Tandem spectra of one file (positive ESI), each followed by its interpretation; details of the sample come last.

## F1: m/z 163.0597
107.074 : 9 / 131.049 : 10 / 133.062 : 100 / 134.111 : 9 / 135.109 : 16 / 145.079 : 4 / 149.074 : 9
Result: Tentative composition C6H11O5+. A better scan would help confirm this. Some main peaks are unassigned, so the spectrum may be mixed. Retention 10.7 min.

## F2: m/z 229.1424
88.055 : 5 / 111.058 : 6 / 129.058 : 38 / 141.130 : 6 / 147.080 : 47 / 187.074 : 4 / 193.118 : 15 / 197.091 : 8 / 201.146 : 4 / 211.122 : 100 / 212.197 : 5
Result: Tentative composition C12H21O4+. A better scan would help confirm this. Some main peaks are unassigned, so the spectrum may be mixed. Retention 10.7 min.

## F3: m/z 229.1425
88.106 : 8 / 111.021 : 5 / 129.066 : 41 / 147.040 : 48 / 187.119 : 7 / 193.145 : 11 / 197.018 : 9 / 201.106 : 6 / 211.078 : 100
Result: Tentative composition C12H21O4+. A better scan would help confirm this. Some main peaks are unassigned, so the spectrum may be mixed. Retention 10.7 min.

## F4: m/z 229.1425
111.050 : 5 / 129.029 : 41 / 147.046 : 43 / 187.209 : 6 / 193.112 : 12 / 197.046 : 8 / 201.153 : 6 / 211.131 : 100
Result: Ion C12H21O4+, likely [M+H]+ of C12H20O4; structure open. A better scan would help confirm this. Retention 10.7 min.
Peaks: 211.131: C12H19O3+ (H2O lost)

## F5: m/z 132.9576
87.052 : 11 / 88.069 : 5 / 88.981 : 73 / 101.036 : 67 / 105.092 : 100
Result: Reads as inorganic or metal-containing ion. A better scan would help confirm this. Retention 10.8 min.

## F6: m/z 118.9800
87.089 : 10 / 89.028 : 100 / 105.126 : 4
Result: Reads as inorganic or metal-containing ion. A better scan would help confirm this. Retention 10.7 min.

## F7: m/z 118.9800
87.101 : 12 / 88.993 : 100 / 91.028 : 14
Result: Reads as inorganic or metal-containing ion. A better scan would help confirm this. Retention 10.8 min.

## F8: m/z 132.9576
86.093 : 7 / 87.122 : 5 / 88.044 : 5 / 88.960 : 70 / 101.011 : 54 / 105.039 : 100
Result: Reads as inorganic or metal-containing ion. A better scan would help confirm this. Retention 10.7 min.

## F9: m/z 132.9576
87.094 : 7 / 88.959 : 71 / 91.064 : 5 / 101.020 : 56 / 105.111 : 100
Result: Reads as inorganic or metal-containing ion. A better scan would help confirm this. Retention 10.7 min.

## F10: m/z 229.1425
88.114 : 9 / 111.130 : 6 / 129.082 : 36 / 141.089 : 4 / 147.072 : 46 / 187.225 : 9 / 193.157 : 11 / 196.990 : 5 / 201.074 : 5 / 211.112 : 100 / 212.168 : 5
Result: Tentative composition C12H21O4+. A better scan would help confirm this. Some main peaks are unassigned, so the spectrum may be mixed. Retention 10.7 min.

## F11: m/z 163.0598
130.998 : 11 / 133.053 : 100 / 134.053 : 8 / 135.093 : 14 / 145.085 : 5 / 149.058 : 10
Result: Tentative composition C6H11O5+. A better scan would help confirm this. Retention 10.7 min.

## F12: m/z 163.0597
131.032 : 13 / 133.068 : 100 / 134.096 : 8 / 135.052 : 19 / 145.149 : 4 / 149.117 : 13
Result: Tentative composition C6H11O5+. A better scan would help confirm this. Some main peaks are unassigned, so the spectrum may be mixed. Retention 10.7 min.

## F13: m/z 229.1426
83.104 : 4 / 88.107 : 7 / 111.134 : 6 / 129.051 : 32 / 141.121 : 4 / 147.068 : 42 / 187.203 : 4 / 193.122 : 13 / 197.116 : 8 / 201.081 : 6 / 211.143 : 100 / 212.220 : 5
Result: Tentative composition C12H21O4+. A better scan would help confirm this. Some main peaks are unassigned, so the spectrum may be mixed. Retention 10.7 min.

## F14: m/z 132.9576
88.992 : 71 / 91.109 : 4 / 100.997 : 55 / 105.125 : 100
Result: Reads as inorganic or metal-containing ion. A better scan would help confirm this. Retention 10.7 min.

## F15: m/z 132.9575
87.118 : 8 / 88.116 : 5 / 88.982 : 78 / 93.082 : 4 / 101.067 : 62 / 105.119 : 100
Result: Reads as inorganic or metal-containing ion. A better scan would help confirm this. Retention 10.7 min.

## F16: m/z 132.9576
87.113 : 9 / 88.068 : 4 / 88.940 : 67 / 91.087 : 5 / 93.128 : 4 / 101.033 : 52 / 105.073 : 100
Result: Reads as inorganic or metal-containing ion. A better scan would help confirm this. Retention 10.8 min.

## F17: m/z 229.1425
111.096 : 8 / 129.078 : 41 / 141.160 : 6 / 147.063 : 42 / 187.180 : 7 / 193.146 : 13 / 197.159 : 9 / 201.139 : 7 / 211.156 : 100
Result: Composition C12H21O4+; not identified further. A better scan would help confirm this. Some main peaks are unassigned, so the spectrum may be mixed. Retention 10.8 min.

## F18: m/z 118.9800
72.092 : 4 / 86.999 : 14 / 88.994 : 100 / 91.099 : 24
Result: Reads as inorganic or metal-containing ion. A better scan would help confirm this. Retention 10.7 min.

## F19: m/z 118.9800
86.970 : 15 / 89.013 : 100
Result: Reads as inorganic or metal-containing ion. A better scan would help confirm this. Retention 10.7 min.

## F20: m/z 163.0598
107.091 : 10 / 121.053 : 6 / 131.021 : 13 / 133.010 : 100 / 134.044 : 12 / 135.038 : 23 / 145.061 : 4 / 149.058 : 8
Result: Tentative composition C6H11O5+. A better scan would help confirm this. Some main peaks are unassigned, so the spectrum may be mixed. Retention 10.7 min.

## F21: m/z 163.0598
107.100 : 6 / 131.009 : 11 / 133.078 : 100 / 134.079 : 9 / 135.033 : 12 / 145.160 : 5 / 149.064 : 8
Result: Tentative composition C6H11O5+. A better scan would help confirm this. Some main peaks are unassigned, so the spectrum may be mixed. Retention 10.7 min.

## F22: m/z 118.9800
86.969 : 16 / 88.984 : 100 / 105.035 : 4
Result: Reads as inorganic or metal-containing ion. Retention 10.8 min.

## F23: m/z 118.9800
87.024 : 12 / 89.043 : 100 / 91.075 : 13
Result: Reads as inorganic or metal-containing ion. A better scan would help confirm this. Retention 10.7 min.

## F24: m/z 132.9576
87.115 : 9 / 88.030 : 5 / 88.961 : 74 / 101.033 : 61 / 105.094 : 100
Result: Reads as inorganic or metal-containing ion. A better scan would help confirm this. Retention 10.7 min.

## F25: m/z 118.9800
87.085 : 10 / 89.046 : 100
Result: Reads as inorganic or metal-containing ion. A better scan would help confirm this. Retention 10.7 min.

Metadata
Sample origin: Homo sapiens
MS platform: LTQ Orbitrap Velos (Thermo Scientific)
Material: maternal plasma
Data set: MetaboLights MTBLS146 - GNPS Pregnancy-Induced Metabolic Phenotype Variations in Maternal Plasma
Tags: Homo sapiens
